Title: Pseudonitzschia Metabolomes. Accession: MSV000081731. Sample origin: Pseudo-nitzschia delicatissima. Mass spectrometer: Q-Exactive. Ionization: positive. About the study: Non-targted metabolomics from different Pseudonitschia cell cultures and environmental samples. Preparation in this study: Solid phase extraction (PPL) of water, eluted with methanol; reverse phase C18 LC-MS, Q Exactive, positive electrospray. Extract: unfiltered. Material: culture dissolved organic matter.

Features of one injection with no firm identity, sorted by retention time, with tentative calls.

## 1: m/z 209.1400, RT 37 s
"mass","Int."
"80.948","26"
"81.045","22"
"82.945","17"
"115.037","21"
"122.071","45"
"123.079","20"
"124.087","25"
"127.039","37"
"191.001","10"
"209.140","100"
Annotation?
Composition C10H17N4O+; not identified further. May be an in-source fragment.

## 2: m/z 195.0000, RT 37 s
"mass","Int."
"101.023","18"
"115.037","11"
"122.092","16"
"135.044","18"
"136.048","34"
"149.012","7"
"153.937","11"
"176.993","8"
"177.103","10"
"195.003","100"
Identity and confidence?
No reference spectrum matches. Formula: undetermined.

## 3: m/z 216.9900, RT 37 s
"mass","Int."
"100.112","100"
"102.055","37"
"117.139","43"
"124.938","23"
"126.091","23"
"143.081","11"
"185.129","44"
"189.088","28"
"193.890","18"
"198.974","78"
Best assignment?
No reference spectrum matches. Formula: undetermined.

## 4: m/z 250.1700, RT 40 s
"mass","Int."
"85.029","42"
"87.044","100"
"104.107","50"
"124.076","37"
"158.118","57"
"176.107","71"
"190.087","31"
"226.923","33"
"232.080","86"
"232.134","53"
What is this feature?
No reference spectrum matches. Formula: undetermined. Small ions: 104.107 C5H14NO+.

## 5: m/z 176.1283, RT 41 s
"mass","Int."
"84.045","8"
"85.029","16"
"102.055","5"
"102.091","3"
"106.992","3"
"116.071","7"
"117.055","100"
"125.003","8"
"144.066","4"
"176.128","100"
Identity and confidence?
Ion C8H18NO3+, likely [M]+ of C8H18NO3; structure open. Confidence 0.70.
Candidates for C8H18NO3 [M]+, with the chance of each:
- [(2R)-2-hydroxy-4-methoxy-4-oxobutyl]-trimethylazanium, COC(=O)CC(O)C[N+](C)(C)C 0.47
- not listed 0.53
Annotated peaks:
- 84.045: C4H6NO+ (C4H12O2 lost)
- 85.029: C4H5O2+ (C4H13NO lost)
- 102.055: C4H8NO2+ (C4H10O lost)
- 116.071: C5H10NO2+ (C3H8O lost)
- 117.055: C5H9O3+ (C3H9N lost)
- 176.128: C8H18NO3+ precursor

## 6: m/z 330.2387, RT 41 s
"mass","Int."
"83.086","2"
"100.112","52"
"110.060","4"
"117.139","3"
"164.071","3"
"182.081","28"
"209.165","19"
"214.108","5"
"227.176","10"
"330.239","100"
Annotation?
Ion C16H32N3O4+, likely [M+H]+ of C16H31N3O4; structure open. Class: Carboxylic acids and derivatives. Confidence 0.77.
Annotated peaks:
- 83.086: C6H11+
- 100.112: C6H14N+
- 110.060: C6H8NO+
- 117.139: C6H17N2+
- 164.071: C9H10NO2+ (C7H22N2O2 lost)
- 209.165: C12H21N2O+ (C4H11NO3 lost)
- 214.108: C10H16NO4+ (C6H16N2 lost)
- 227.176: C12H23N2O2+ (C4H9NO2 lost)
- 330.239: C16H32N3O4+ precursor

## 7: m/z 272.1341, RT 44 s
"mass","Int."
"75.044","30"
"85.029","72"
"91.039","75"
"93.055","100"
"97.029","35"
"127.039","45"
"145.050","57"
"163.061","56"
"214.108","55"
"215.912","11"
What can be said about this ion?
[M+NH4]+ of C9H18O8; a weak lead is 2-(alpha-galactosyl)glycerol, OCC(CO)OC1OC(CO)C(O)C(O)C1O or something close to it. Confidence 0.59.
Candidates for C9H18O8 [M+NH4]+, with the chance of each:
- 2-(alpha-galactosyl)glycerol, OCC(CO)OC1OC(CO)C(O)C(O)C1O 0.59
- OCC(O)COC1OC(CO)C(O)C(O)C1O 0.19
- not listed 0.22
Annotated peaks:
- 75.044: C3H7O2+ (C6H15NO6 lost)
- 85.029: C4H5O2+ (C5H17NO6 lost)
- 91.039: C3H7O3+ (C6H15NO5 lost)
- 93.055: C3H9O3+ (C6H13NO5 lost)
- 97.029: C5H5O2+ (C4H17NO6 lost)
- 127.039: C6H7O3+ (C3H15NO5 lost)
- 145.050: C6H9O4+ (C3H13NO4 lost)
- 163.061: C6H11O5+ (C3H11NO3 lost)

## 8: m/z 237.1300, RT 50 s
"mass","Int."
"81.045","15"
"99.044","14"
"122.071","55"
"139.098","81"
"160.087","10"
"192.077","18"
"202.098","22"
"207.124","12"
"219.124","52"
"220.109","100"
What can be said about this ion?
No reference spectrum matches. Formula: undetermined.

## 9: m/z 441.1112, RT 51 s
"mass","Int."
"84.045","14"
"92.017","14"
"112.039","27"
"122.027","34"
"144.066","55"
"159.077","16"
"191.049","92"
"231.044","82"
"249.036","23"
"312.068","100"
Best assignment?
Ion formula probably C14H25N4O8S2+. Confidence 0.58.
Annotated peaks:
- 84.045: C4H6NO+
- 92.017: C2H6NOS+
- 112.039: C5H6NO2+
- 122.027: C3H8NO2S+
- 144.066: C6H10NO3+
- 159.077: C6H11N2O3+
- 231.044: C8H11N2O4S+
- 312.068: C9H18N3O5S2+ (C5H7NO3 lost)

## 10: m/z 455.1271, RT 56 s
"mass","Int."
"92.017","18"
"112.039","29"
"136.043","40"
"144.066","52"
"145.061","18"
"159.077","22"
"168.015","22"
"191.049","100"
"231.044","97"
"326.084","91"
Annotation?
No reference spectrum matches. Formula: undetermined. Mass differences fit C5H7NO3 to 326.084. Small ions: 145.061 C5H9N2O3+, 144.066 C6H10NO3+, 112.039 C5H6NO2+.

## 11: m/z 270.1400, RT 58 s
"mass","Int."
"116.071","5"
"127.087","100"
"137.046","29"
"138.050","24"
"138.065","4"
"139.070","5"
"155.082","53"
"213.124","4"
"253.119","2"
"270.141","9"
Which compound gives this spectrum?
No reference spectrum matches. Formula: undetermined. Small ions: 137.046 C5H5N4O+, 127.087 C6H11N2O+.

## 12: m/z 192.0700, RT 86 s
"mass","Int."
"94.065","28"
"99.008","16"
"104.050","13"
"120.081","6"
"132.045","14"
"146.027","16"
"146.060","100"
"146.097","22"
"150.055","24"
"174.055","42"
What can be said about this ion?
Ion C7H14NO3S+, likely [M+H]+ of C7H13NO3S; structure open. Much of the strong signal is not assigned to this ion.

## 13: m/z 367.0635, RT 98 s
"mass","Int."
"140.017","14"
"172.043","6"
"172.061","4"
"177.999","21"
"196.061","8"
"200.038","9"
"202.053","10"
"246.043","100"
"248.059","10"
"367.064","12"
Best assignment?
Ion C12H19N2O7S2+, likely [M+H]+ of C12H18N2O7S2; structure open. Class: Carboxylic acids and derivatives. Confidence 0.72.
Annotated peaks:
- 140.017: C6H6NOS+
- 172.043: C7H10NO2S+ (C5H9NO5S lost)
- 172.061: C7H10NO4+ (C5H9NO3S2 lost)
- 177.999: C5H8NO2S2+ (C7H11NO5 lost)
- 196.061: C9H10NO4+ (C3H9NO3S2 lost)
- 200.038: C8H10NO3S+ (C4H9NO4S lost)
- 202.053: C8H12NO3S+ (C4H7NO4S lost)
- 246.043: C9H12NO5S+ (C3H7NO2S lost)
- 248.059: C9H14NO5S+ (C3H5NO2S lost)
- 367.064: C12H19N2O7S2+ precursor

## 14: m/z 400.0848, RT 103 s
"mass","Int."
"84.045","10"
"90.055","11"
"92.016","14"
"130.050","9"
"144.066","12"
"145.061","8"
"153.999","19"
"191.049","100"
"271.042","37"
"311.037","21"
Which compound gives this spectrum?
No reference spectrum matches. Candidate ion formulas, none certain: C12H22N3O8S2+, score 0.38. Mass differences fit C5H7NO3 to 271.042. Small ions: 145.061 C5H9N2O3+, 144.066 C6H10NO3+, 130.050 C5H8NO3+, 90.055 C3H8NO2+, 84.045 C4H6NO+.

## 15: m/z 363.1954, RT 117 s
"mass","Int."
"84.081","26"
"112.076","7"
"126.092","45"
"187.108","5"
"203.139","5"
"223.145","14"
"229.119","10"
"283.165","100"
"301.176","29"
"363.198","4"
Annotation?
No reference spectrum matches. Candidate ion formulas, none certain: C16H31N2O5S+, score 0.36. Small ions: 126.092 C7H12NO+, 112.076 C6H10NO+, 84.081 C5H10N+.
